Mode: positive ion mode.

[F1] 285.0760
>25%:
285.0756 [C16H13O5+ precursor]
5-25%:
242.0571 [C14H10O4+•] / 267.0651 [C16H11O4+ loss of H2O] / 270.0522 [C15H10O5+•]
<5%:
239.0703 [C15H11O3+ loss of CH2O2]
-> [M+H]+ of C16H12O5; a weak lead is Acacetin, COc1ccc(-c2cc(=O)c3c(O)cc(O)cc3o2)cc1 or something close to it. Confidence 0.53. Observed at 554 s.
Candidates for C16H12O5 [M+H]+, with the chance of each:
  Acacetin, COc1ccc(-c2cc(=O)c3c(O)cc(O)cc3o2)cc1, p=21%
  Genkwanin, COc1cc(O)c2c(=O)cc(-c3ccc(O)cc3)oc2c1, p=8%
  not listed, p=71%

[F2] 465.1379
>25%:
303.0498 [C15H11O7+]
5-25%:
87.1138 / 134.1247 / 177.0540 [C10H9O3+] / 275.1516 / 303.0868
-> Likely formula C22H24O11 ([M+H]+, ion C22H25O11+). This scan alone may not settle the call. Confidence 0.80. Observed at 558 s.

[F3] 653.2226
>25%:
137.0593 [C8H9O2+] / 151.0385 [C8H7O3+] / 181.0491 [C9H9O4+]
5-25%:
161.0592 [C10H9O2+] / 169.0503 / 175.0752 [C11H11O2+] / 251.1055 [C17H15O2+] / 279.1013 [C18H15O3+] / 291.1008 [C19H15O3+] / 311.1284 / 323.1283
<5%:
187.0756 [C12H11O2+] / 259.0740 [C18H11O2+] / 292.1084 / 369.4191 / 372.3477
-> Ion formula probably C34H37O13+. Confidence 0.90. Observed at 564 s.

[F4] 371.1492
>25%:
167.0702 [C9H11O3+] / 175.0753 [C11H11O2+] / 187.0753 [C12H11O2+] / 281.1180
5-25%:
107.0488 [C7H7O+] / 129.0696 [C10H9+] / 133.0648 [C9H9O+] / 159.0805 [C11H11O+] / 161.0598 [C10H9O2+] / 165.1273 [C11H17O+] / 191.0702 [C11H11O3+] / 199.0750 [C13H11O2+] / 221.0957 [C16H13O+] / 231.0799 / 233.0963 / 234.0686 / 249.0918 / 260.0829 / 261.0914 / 266.0951 / 277.0854 [C18H13O3+ loss of C3H10O3] / 278.0940 / 289.0849 [C19H13O3+ loss of C2H10O3] / 293.1175 / 294.0882 / 306.0909 / 309.1121 / 311.0909 [C18H15O5+ loss of C3H8O] / 326.1157
<5%:
105.0699 [C8H9+] / 177.0545 [C10H9O3+] / 218.0729 / 279.0671 / 290.0951 / 310.1200 / 321.1129
-> Ion formula probably C21H23O6+. Confidence 0.88. Observed at 566 s.
Candidates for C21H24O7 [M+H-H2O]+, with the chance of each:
  Simulanol, COc1cc(C2Oc3c(OC)cc(C=CCO)cc3C2CO)cc(OC)c1O, p=20%
  not listed, p=80%

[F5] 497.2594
>25%:
95.0850 [C7H11+] / 175.1477 [C13H19+] / 193.1583 [C13H21O+]
5-25%:
81.0697 [C6H9+] / 109.1011 [C8H13+] / 119.0851 [C9H11+] / 133.1006 [C10H13+] / 135.1169 [C10H15+] / 141.0179 [C6H5O4+] / 147.1161 [C11H15+] / 149.1321 [C11H17+] / 151.1478 [C11H19+] / 211.1694 [C13H23O2+] / 285.2060 [C16H29O4+]
<5%:
113.0955 [C7H13O+] / 165.1630 / 267.1957 / 377.9642 / 384.1812 / 400.2093
-> Likely formula C22H40O12 ([M+H]+, ion C22H41O12+). Likely class: Fatty Acyls. Confidence 0.89. Observed at 568 s.

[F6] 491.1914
>25%:
137.0591 [C8H9O2+] / 151.0748 [C9H11O2+] / 189.0905 [C12H13O2+] / 253.1221 [C17H17O2+]
5-25%:
157.0638 [C11H9O+] / 161.0595 [C10H9O2+] / 163.0753 [C10H11O2+] / 175.0772 / 193.1004 [C15H13+] / 221.0955 [C16H13O+] / 249.0905 [C17H13O2+] / 253.0886 / 267.0997 [C17H15O3+] / 272.1036 / 279.0983 / 281.1179 / 285.1121 / 289.1267 [C13H21O7+] / 313.1443
<5%:
171.2143
-> Ion formula probably C25H31O10+. Confidence 0.78. Observed at 572 s.

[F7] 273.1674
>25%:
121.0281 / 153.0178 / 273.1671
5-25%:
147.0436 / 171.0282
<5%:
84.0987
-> Ion formula probably C18H23O2+. The selected precursor is its M+2 isotope peak. Observed at 577 s.

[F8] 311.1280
>25%:
137.0590 [C8H9O2+] / 191.0852 [C15H11+] / 219.0803 [C16H11O+ loss of C3H8O3] / 247.0753 [C17H11O2+ loss of C2H8O2] / 251.1068
5-25%:
105.0690 [C8H9+] / 133.0640 [C9H9O+] / 145.0645 [C10H9O+] / 155.0482 [C11H7O+] / 157.0639 [C11H9O+] / 159.0797 [C11H11O+] / 161.0592 [C10H9O2+] / 169.0642 [C12H9O+] / 187.0751 [C12H11O2+] / 190.0773 / 205.1015 / 207.0805 [C15H11O+] / 208.0888 / 215.0852 [C17H11+ loss of C2H8O4] / 218.0722 [C16H10O+•] / 220.0879 / 221.0953 [C16H13O+ loss of C3H6O3] / 233.0963 / 235.0748 [C16H11O2+ loss of C3H8O2] / 236.0830 [C16H12O2+•] / 248.0826 / 249.0891 [C17H13O2+ loss of C2H6O2] / 253.0862 / 261.0914 / 264.0787 / 265.0854 [C17H13O3+ loss of C2H6O] / 279.1020 / 280.1100 / 281.0812 / 296.1045 / 311.1281 [C19H19O4+ precursor]
-> Composition C19H19O4+; not identified further. Confidence 1.00. Observed at 581 s.

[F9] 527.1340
>25%:
255.0649 [C15H11O4+] / 281.0806 [C17H13O4+] / 384.0991
5-25%:
271.0599 [C15H11O5+] / 329.2875 / 365.3105 / 383.0921 / 389.1049 / 401.1017 / 509.1213 [C30H21O8+ loss of H2O]
<5%:
83.9144 / 121.9114
-> Likely formula C30H22O9 ([M+H]+, ion C30H23O9+). Confidence 0.73. Observed at 586 s.

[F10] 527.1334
>25%:
255.0648 [C15H11O4+] / 281.0805 [C17H13O4+] / 384.0988 [C24H16O5+•]
5-25%:
271.0601 [C15H11O5+] / 383.0912 / 401.1003 [C24H17O6+] / 509.1218 [C30H21O8+ loss of H2O]
<5%:
121.0280 / 127.8635 / 135.1048 / 141.8877 / 281.0506 / 386.0104 / 389.1024 / 391.0819
-> Likely formula C30H22O9 ([M+H]+, ion C30H23O9+). Confidence 0.73. Observed at 590 s.

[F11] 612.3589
>25%:
328.2841 [C19H38NO3+] / 346.2947 [C19H40NO4+] / 364.3051 [C19H42NO5+]
5-25%:
127.0381 [C6H7O3+] / 310.2736 [C19H36NO2+] / 568.3687 [C27H54NO11+ loss of CO2]
<5%:
85.0277 / 100.1140 / 104.0701 / 109.0279 [C6H5O2+] / 124.9403 / 128.0081 / 187.0587 / 251.0566 / 287.2095 / 292.2635 / 326.1893 / 388.3055 / 507.8799 / 612.3547 [C28H54NO13+ precursor]
-> Likely formula C28H53NO13 ([M+H]+, ion C28H54NO13+). Confidence 0.86. Observed at 592 s.

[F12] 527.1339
>25%:
255.0649 [C15H11O4+] / 281.0805 [C17H13O4+] / 384.0991
5-25%:
271.0600 [C15H11O5+] / 321.0389 / 339.0499 / 383.0904 [C24H15O5+] / 391.0810 [C22H15O7+] / 401.1010 [C24H17O6+] / 407.0755 [C22H15O8+] / 509.1241
<5%:
121.0282 [C7H5O2+] / 255.0964 / 281.0501 / 355.0995 / 389.1014 [C23H17O6+] / 455.5320
-> Likely formula C30H22O9 ([M+H]+, ion C30H23O9+). Confidence 0.73. Observed at 594 s.

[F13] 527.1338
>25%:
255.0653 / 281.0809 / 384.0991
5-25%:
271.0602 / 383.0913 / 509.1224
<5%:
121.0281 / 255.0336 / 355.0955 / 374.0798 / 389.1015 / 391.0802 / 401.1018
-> Likely formula C30H22O9 ([M+H]+, ion C30H23O9+). Observed at 599 s.

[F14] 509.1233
>25%:
255.0650 [C15H11O4+] / 383.0911 [C24H15O5+] / 384.0992
5-25%:
271.0602 / 389.1049 / 509.1223 [C30H21O8+ precursor]
<5%:
193.7728
-> Ion formula probably C30H21O8+. This ion alone may not settle the call. Confidence 0.79. Observed at 602 s.

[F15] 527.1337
>25%:
255.0648 [C15H11O4+] / 281.0807 [C17H13O4+] / 384.0998
5-25%:
121.0287 [C7H5O2+] / 255.0921 / 269.0819 / 271.0602 / 383.0911 [C24H15O5+] / 389.1003 [C23H17O6+] / 401.1020 / 509.1194
<5%:
150.9859 [C3H3O7+]
-> Likely formula C30H22O9 ([M+H]+, ion C30H23O9+). Confidence 0.73. Observed at 606 s.

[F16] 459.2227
>25%:
109.1009 [C8H13+] / 135.1167 [C10H15+] / 175.1481 [C13H19+] / 193.1587 [C13H21O+]
5-25%:
95.0852 [C7H11+] / 107.0853 [C8H11+] / 119.0853 [C9H11+] / 121.1010 [C9H13+] / 123.0801 [C8H11O+] / 123.1165 [C9H15+] / 133.1010 [C10H13+] / 137.0959 [C9H13O+] / 149.1325 [C11H17+] / 151.1116 [C10H15O+] / 151.1481 [C11H19+] / 165.1637 [C12H21+] / 211.1691 [C13H23O2+]
<5%:
81.0696 [C6H9+] / 83.0491 / 83.0853 / 85.0281 / 87.0072 / 97.0281 / 99.0800 / 105.0178 / 105.0696 / 109.0282 / 109.0643 / 111.0805 / 113.0959 / 127.0386 / 139.1117 / 153.1272 / 159.0287 / 193.1286 / 193.1382
-> [M+H]+ of C22H34O10; a weak lead is CC1=CC(=O)CC(C)(C)C1CCC(C)OC1OC(COC(=O)CC(=O)O)C(O)C(O)C1O or something close to it. Likely class: Fatty Acyls. Confidence 0.69. Observed at 608 s.
Candidates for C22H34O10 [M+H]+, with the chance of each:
  CC1=CC(=O)CC(C)(C)C1CCC(C)OC1OC(COC(=O)CC(=O)O)C(O)C(O)C1O, p=69%
  not listed, p=31%

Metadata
Sample origin: Sorghum bicolor
Mass spectrometer: Orbitrap Fusion
Material: root
Method: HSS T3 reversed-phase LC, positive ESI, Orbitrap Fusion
Strain: accession PI56
Project: Sorghum Root Metabolomics
